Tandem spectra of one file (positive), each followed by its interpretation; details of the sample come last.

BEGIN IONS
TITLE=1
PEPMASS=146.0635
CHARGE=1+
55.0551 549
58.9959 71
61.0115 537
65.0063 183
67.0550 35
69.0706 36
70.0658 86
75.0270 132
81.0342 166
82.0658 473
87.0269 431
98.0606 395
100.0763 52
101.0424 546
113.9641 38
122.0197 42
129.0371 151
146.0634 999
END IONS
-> [M+H]+ of C6H11NOS; best candidate, uncertain: 5-methylsulfinylpentyl nitrile, C[S+]([O-])CCCCC#N. Class: Sulfoxides. (p = 0.65). Eluted at 29 s.
Ranked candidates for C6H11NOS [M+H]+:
- 5-methylsulfinylpentyl nitrile, C[S+]([O-])CCCCC#N: 65%
- not listed: 35%
Annotated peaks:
- 146.0634 = C6H12NOS+ precursor
- 129.0371 = C6H9OS+ (loss of NH3)
- 101.0424 = C5H9S+ (loss of CH3NO)
- 100.0763 = C5H10NO+ (loss of CH2S)
- 98.0606 = C5H8NO+ (loss of CH4S)
- 87.0269 = C4H7S+ (loss of C2H5NO)
- 82.0658 = C5H8N+ (loss of CH4OS)
- 81.0342 = C5H5O+ (loss of CH7NS)
- 75.0270 = C3H7S+ (loss of C3H5NO)
- 70.0658 = C4H8N+ (loss of C2H4OS)
- 69.0706 = C5H9+ (loss of CH3NOS)
- 67.0550 = C5H7+ (loss of CH5NOS)
- 65.0063 = CH5OS+ (loss of C5H7N)
- 61.0115 = C2H5S+ (loss of C4H7NO)
- 58.9959 = C2H3S+ (loss of C4H9NO)
- 55.0551 = C4H7+ (loss of C2H5NOS)

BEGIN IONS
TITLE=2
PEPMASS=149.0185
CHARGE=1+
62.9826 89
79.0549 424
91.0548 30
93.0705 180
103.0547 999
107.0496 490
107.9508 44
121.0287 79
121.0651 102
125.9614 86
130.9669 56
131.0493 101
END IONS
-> No confident formula. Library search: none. Eluted at 30 s.

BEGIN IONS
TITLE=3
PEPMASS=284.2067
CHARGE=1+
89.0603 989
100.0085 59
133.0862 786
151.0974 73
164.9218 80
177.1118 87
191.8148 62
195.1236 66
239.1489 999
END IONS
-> [M+NH4]+ of C12H26O6; best candidate, uncertain: 3,6,9,12,15-Pentaoxaheptadecan-1-ol, CCOCCOCCOCCOCCOCCO. Class: Organooxygen compounds. (p = 0.54). Eluted at 42 s.
Ranked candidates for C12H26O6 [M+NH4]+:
- 3,6,9,12,15-Pentaoxaheptadecan-1-ol, CCOCCOCCOCCOCCOCCO: 54%
- not listed: 46%
Annotated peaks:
- 239.1489 = C10H23O6+ (loss of C2H7N)
- 195.1236 = C8H19O5+ (loss of C4H11NO)
- 151.0974 = C6H15O4+
- 133.0862 = C6H13O3+
- 89.0603 = C4H9O2+

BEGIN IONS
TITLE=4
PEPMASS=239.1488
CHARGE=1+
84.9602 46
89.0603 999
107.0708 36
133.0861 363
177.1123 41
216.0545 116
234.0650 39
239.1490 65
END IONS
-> [M+H]+ of C10H22O6, probably pentaethylene glycol, OCCOCCOCCOCCOCCO. Class: Organooxygen compounds. (p = 0.84). Eluted at 60 s.
Ranked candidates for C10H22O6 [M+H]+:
- pentaethylene glycol, OCCOCCOCCOCCOCCO: 84%
- not listed: 16%
Annotated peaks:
- 239.1490 = C10H23O6+ precursor
- 177.1123 = C8H17O4+ (piece *CCOCCOCCOCCO)
- 133.0861 = C6H13O3+ (piece *CCOCCOCCO)
- 89.0603 = C4H9O2+ (piece *CCOCCO)

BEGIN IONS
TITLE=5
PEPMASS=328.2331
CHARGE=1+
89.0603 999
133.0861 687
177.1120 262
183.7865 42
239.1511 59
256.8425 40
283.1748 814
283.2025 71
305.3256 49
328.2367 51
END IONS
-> [M+NH4]+ of C14H30O7; best candidate, uncertain: CCOCCOCCOCCOCCOCCOCCO. Class: Organooxygen compounds. (p = 0.63). Eluted at 80 s.
Ranked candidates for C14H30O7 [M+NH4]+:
- CCOCCOCCOCCOCCOCCOCCO: 63%
- not listed: 37%
Annotated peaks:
- 328.2367 = C14H34NO7+ precursor
- 177.1120 = C8H17O4+
- 133.0861 = C6H13O3+
- 89.0603 = C4H9O2+

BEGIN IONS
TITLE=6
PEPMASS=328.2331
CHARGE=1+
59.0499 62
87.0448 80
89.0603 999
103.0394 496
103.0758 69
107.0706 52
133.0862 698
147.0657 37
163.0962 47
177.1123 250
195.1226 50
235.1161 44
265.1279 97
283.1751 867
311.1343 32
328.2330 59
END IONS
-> [M+NH4]+ of C14H30O7; best candidate, uncertain: CCOCCOCCOCCOCCOCCOCCO. Class: Organooxygen compounds. (p = 0.60). Eluted at 101 s.
Ranked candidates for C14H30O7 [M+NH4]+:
- CCOCCOCCOCCOCCOCCOCCO: 60%
- not listed: 40%
Annotated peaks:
- 328.2330 = C14H34NO7+ precursor
- 283.1751 = C12H27O7+ (loss of C2H7N)
- 195.1226 = C8H19O5+
- 177.1123 = C8H17O4+
- 163.0962 = C7H15O4+
- 133.0862 = C6H13O3+
- 107.0706 = C4H11O3+
- 103.0758 = C5H11O2+
- 103.0394 = C4H7O3+
- 89.0603 = C4H9O2+
- 87.0448 = C4H7O2+
- 59.0499 = C3H7O+

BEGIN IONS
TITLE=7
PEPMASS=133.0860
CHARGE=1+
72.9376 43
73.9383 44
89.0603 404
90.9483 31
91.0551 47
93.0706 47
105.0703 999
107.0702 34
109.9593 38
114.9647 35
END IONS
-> Best ion formula, uncertain: C6H13O3+. May be an in-source fragment. Much of the strong signal is not assigned to this ion. Eluted at 136 s.

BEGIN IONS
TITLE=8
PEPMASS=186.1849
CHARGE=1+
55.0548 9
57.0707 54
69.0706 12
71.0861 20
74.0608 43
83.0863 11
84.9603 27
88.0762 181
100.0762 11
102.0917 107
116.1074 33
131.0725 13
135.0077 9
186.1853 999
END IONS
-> [M+H]+ of C11H23NO; probably undecanamide, CCCCCCCCCCC(N)=O or a near isomer. Class: Fatty Acyls. (p = 0.71). Eluted at 334 s.
Ranked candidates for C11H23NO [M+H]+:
- undecanamide, CCCCCCCCCCC(N)=O: 71%
- not listed: 29%
Annotated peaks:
- 186.1853 = C11H24NO+ precursor
- 116.1074 = C6H14NO+ (loss of C5H10)
- 102.0917 = C5H12NO+ (loss of C6H12)
- 100.0762 = C5H10NO+ (loss of C6H14)
- 88.0762 = C4H10NO+ (loss of C7H14)
- 83.0863 = C6H11+
- 74.0608 = C3H8NO+
- 71.0861 = C5H11+
- 69.0706 = C5H9+
- 57.0707 = C4H9+
- 55.0548 = C4H7+

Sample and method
Sample origin: Homo sapiens
MS platform: Q Exactive
Extract: methanol-water (4:1)
Method: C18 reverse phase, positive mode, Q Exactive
Material: cerebrospinal fluid
Clinical group: healthy
Title: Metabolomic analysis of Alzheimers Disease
Keywords: Alzheimer's, Plasma, CSF
Repository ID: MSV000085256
